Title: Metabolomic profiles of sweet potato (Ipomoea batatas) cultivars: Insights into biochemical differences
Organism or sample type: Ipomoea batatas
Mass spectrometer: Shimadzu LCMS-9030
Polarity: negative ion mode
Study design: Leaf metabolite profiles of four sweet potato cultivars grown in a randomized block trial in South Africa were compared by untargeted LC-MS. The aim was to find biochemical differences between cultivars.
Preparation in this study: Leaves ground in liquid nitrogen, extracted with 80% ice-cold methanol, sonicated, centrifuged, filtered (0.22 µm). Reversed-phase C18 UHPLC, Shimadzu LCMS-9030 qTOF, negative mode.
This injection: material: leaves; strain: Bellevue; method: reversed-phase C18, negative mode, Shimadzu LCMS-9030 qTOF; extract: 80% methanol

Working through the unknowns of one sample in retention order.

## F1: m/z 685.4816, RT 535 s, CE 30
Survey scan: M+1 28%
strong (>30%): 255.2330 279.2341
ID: Composition C38H70O8P-; not identified further. This scan alone may not settle the call.

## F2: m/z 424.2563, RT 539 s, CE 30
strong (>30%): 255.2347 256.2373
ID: Ion formula probably C20H40O7P-. What was isolated is the M+1 isotope of that ion.

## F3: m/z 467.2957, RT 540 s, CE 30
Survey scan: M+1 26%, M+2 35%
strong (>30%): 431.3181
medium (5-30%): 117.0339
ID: Ion formula probably C27H44ClO4-.

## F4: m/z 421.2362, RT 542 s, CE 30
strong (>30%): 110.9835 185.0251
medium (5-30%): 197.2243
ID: Ion formula probably C20H38O7P-. This scan alone may not settle the call.

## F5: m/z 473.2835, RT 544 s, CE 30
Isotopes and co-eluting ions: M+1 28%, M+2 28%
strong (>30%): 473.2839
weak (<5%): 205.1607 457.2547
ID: Composition C28H42O4P-; not identified further. This scan alone may not settle the call.

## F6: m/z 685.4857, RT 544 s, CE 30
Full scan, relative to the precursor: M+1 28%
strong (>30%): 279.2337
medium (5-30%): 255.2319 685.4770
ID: Composition C38H70O8P-; not identified further.

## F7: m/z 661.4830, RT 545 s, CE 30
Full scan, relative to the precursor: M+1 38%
strong (>30%): 255.2324 [C16H31O2-]
medium (5-30%): 152.9963 [C3H6O5P-] 171.0050
ID: C36H70O8P-; most likely C36H71O8P as [M-H]-. No structure assigned. Likely class: Glycerophospholipids. (p = 0.88)

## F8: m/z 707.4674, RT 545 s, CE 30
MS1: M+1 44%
strong (>30%): 277.2171 [C18H29O2-] 279.2333 [C18H31O2-]
ID: Probably PA 35:2, C38H71O8P, as [M+Na-2H]-. Another ion of the same compound would help confirm this. (p = 0.83)

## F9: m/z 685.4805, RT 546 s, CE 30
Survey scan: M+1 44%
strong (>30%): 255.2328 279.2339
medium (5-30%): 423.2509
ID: C38H70O8P-; most likely C38H71O8P as [M-H]-. No structure assigned.

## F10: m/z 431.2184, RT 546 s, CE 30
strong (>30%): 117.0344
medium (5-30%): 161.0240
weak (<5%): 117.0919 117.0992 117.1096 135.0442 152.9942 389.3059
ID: Formula candidates: C23H31N2O6- (score 0.09, explains 71%). The spectrum may be mixed.

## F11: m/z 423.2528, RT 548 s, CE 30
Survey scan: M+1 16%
strong (>30%): 255.2325 [C16H31O2-]
weak (<5%): 110.9821 184.1170 255.5450
ID: Ion formula probably C20H40O7P-. This scan alone may not settle the call. (p = 0.85).
Structure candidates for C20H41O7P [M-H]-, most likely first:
CCCCCCCCCCCCCCCC(=O)OCC(O)COP(=O)(O)OC 26%
(2-methoxy-3-phosphonooxypropyl) hexadecanoate, CCCCCCCCCCCCCCCC(=O)OCC(COP(=O)(O)O)OC 5%
(4-hexadecanoyloxy-4,4-dihydroxybutyl)phosphonic acid, CCCCCCCCCCCCCCCC(=O)OC(O)(O)CCCP(=O)(O)O 4%
other 65%

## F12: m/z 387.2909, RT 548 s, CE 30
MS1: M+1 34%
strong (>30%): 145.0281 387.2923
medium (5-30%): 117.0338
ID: Composition C25H39O3-; not identified further. This scan alone may not settle the call.

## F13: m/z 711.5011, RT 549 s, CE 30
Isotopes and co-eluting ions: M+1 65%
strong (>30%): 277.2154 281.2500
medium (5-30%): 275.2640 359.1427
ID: Composition C40H72O8P-; not identified further. This scan alone may not settle the call.

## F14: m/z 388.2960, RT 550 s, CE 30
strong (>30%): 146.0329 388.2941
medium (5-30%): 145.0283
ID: Ion formula probably C25H39O3-. What was isolated is the M+1 isotope of that ion.

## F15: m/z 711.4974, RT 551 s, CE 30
strong (>30%): 277.2171 [C18H29O2-] 283.2632 [C18H35O2-]
ID: Tentatively CCC=CCC=CCC=CCCCCCCCC(=O)OC(COC(=O)CCCCCCCCCCCCCCCCC)COP(=O)(O)OC or a related isomer (C40H73O8P, [M-H]-). Likely class: Glycerophospholipids. (p = 0.50).
Structure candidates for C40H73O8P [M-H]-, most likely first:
CCC=CCC=CCC=CCCCCCCCC(=O)OC(COC(=O)CCCCCCCCCCCCCCCCC)COP(=O)(O)OC 50%
other 50%

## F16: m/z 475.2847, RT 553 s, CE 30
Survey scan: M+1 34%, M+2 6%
strong (>30%): 307.2649 [C20H35O2-]
weak (<5%): 185.0237 307.7836 307.9634
ID: C24H44O7P-; most likely C24H45O7P as [M-H]-. No structure assigned. This scan alone may not settle the call. (p = 0.78).
Structure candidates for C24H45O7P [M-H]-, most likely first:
CCCCCC=CCC=CCCCCCCCCCC(=O)OCC(O)COP(=O)(O)OC (in silico) 10%
other 90%

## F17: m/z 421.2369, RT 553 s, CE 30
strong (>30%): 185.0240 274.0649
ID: Composition C20H38O7P-; not identified further. This scan alone may not settle the call.

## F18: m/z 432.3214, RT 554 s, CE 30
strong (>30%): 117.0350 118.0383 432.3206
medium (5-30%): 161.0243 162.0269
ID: C27H43O4-; most likely C27H44O4 as [M-H]-. No structure assigned. What was isolated is the M+1 isotope of that ion. (p = 0.91)

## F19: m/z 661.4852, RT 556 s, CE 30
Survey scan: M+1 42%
strong (>30%): 255.2329 [C16H31O2-]
medium (5-30%): 152.9962 [C3H6O5P-] 171.0057 [C3H8O6P-] 655.9543
ID: C36H70O8P-; most likely C36H71O8P as [M-H]-. No structure assigned. Likely class: Glycerophospholipids. (p = 0.88)

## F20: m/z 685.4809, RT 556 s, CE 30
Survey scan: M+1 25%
strong (>30%): 255.2321 [C16H31O2-] 279.2334 [C18H31O2-]
medium (5-30%): 423.2572
ID: C38H70O8P-; most likely C38H71O8P as [M-H]-. No structure assigned. Likely class: Glycerophospholipids. (p = 0.98).
Structure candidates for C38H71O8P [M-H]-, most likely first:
CCCCCC=CCC=CCCCCCCCC(=O)OCC(COP(=O)(O)OC)OC(=O)CCCCCCCCCCCCCCC (in silico) 13%
CCCCCCC=CCCCCCCCC(=O)OCC(COP(=O)(O)OC)OC(=O)CCCCCCCC=CCCCCCCCC 11%
CCCCCCCC=CCCCCCCCC(=O)OCC(COP(=O)(O)OC)OC(=O)CCCCCCCC=CCCCCCCC 4%
other 72%

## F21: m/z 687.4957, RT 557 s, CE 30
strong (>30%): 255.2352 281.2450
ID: Ion formula probably C38H72O8P-. This scan alone may not settle the call. Some main peaks are unassigned, so the spectrum may be mixed.

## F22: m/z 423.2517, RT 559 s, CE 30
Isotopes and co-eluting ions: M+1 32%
strong (>30%): 255.2327 [C16H31O2-]
weak (<5%): 185.0204
ID: C20H40O7P-; most likely C20H41O7P as [M-H]-. No structure assigned. Likely class: Glycerophospholipids. (p = 0.97).
Structure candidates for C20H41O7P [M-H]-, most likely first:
CCCCCCCCCCCCCCCC(=O)OCC(O)COP(=O)(O)OC 46%
CCCCCCCCCCCCCCCC(=O)OC(CO)COP(=O)(O)OC (in silico) 4%
other 50%

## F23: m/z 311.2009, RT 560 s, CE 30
strong (>30%): 149.0973 [C10H13O-] 183.0125
ID: C21H27O2-; most likely C21H28O2 as [M-H]-. No structure assigned. Likely class: Benzene and substituted derivatives. (p = 0.78).
Structure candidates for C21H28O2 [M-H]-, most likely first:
2-[(3,5-diethyl-2-hydroxyphenyl)methyl]-4,6-diethylphenol, CCc1cc(CC)c(O)c(Cc2cc(CC)cc(CC)c2O)c1 10%
Cc1cc(Cc2cc(C)c(C(C)C)cc2O)c(O)cc1C(C)C 7%
2-tert-butyl-6-[(3-tert-butyl-2-hydroxyphenyl)methyl]phenol, CC(C)(C)c1cccc(Cc2cccc(C(C)(C)C)c2O)c1O 6%
4-tert-butyl-2-[(5-tert-butyl-2-hydroxyphenyl)methyl]phenol, CC(C)(C)c1ccc(O)c(Cc2cc(C(C)(C)C)ccc2O)c1 6%
other 71%

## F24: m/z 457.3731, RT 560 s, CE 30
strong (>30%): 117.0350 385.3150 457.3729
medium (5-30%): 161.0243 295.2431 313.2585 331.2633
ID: Formula candidates: C27H53O3S- (score 0.33, explains 68%). The spectrum may be mixed.

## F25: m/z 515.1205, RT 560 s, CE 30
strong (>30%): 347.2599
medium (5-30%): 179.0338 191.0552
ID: Composition C25H23O12-; not identified further. This scan alone may not settle the call. Some main peaks are unassigned, so the spectrum may be mixed.

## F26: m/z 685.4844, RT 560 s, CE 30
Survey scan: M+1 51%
strong (>30%): 255.2315 279.2332 [C18H31O2-]
ID: C38H70O8P-; most likely C38H71O8P as [M-H]-. No structure assigned. Likely class: Glycerophospholipids. (p = 0.98).
Structure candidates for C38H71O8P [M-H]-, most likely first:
CCCCCC=CCC=CCCCCCCCC(=O)OC(COC(=O)CCCCCCCCCCCCCCC)COP(=O)(O)OC 30%
CCCCCC=CCC=CCCCCCCCC(=O)OCC(COP(=O)(O)OC)OC(=O)CCCCCCCCCCCCCCC (in silico) 4%
other 66%

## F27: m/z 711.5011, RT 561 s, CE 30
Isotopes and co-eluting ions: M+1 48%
strong (>30%): 277.2176 [C18H29O2-]
medium (5-30%): 279.2315
ID: C40H72O8P-; most likely C40H73O8P as [M-H]-. No structure assigned. Likely class: Glycerophospholipids. This scan alone may not settle the call. (p = 0.88).
Structure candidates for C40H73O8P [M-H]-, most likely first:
CCC=CCC=CCC=CCCCCCCCC(=O)OC(COC(=O)CCCCCCCCCCCCCCCCC)COP(=O)(O)OC 30%
other 70%

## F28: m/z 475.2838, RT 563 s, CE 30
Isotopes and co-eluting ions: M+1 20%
strong (>30%): 307.2645 [C20H35O2-]
weak (<5%): 167.0096 185.0199
ID: C24H44O7P-; most likely C24H45O7P as [M-H]-. No structure assigned. (p = 0.83).
Structure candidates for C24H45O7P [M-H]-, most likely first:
CCCCCC=CCC=CCCCCCCCCCC(=O)OCC(O)COP(=O)(O)OC (in silico) 13%
other 87%

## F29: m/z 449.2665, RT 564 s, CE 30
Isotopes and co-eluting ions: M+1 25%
strong (>30%): 281.2481 [C18H33O2-]
medium (5-30%): 185.0213 [C4H10O6P-]
ID: Tentatively CCCCCCCCC=CCCCCCCCC(=O)OCC(O)COP(=O)(O)OC or a related isomer (C22H43O7P, [M-H]-). Likely class: Glycerophospholipids. (p = 0.51).
Structure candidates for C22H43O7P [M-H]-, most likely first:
CCCCCCCCC=CCCCCCCCC(=O)OCC(O)COP(=O)(O)OC 28%
CCCCCCCCC=CCCCCCCCC(=O)OC(CO)COP(=O)(O)OC 19%
(2-methoxy-3-phosphonooxypropyl) (Z)-octadec-9-enoate, CCCCCCCCC=CCCCCCCCC(=O)OCC(COP(=O)(O)O)OC 4%
other 49%
